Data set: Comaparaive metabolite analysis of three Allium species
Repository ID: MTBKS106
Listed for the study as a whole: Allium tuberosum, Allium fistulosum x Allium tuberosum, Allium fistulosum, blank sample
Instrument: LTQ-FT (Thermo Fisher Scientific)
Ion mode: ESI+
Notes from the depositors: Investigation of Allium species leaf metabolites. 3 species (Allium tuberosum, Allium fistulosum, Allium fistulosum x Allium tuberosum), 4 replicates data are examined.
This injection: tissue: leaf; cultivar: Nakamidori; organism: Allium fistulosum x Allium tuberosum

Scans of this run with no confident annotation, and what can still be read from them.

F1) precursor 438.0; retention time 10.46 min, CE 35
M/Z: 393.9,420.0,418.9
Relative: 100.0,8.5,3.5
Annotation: Likely inorganic or metal-containing ion.

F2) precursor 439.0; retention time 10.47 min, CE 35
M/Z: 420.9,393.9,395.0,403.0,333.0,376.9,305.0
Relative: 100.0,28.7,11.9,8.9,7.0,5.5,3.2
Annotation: Likely inorganic or metal-containing ion. A better scan would help confirm this.

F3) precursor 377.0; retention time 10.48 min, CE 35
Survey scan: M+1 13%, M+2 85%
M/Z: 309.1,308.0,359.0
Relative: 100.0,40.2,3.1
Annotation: Likely inorganic or metal-containing ion. A better scan would help confirm this.

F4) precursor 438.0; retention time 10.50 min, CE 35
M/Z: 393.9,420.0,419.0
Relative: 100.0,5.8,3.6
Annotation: Likely inorganic or metal-containing ion.

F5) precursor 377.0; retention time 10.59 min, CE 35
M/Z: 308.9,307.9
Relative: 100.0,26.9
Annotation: Likely inorganic or metal-containing ion.

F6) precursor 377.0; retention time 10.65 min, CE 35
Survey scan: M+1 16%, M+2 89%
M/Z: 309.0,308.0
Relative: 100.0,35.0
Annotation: Likely inorganic or metal-containing ion.

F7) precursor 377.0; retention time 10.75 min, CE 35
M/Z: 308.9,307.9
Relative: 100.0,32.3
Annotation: Likely inorganic or metal-containing ion. A better scan would help confirm this.

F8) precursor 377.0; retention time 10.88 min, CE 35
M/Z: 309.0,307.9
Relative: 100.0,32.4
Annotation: Likely inorganic or metal-containing ion. A better scan would help confirm this.
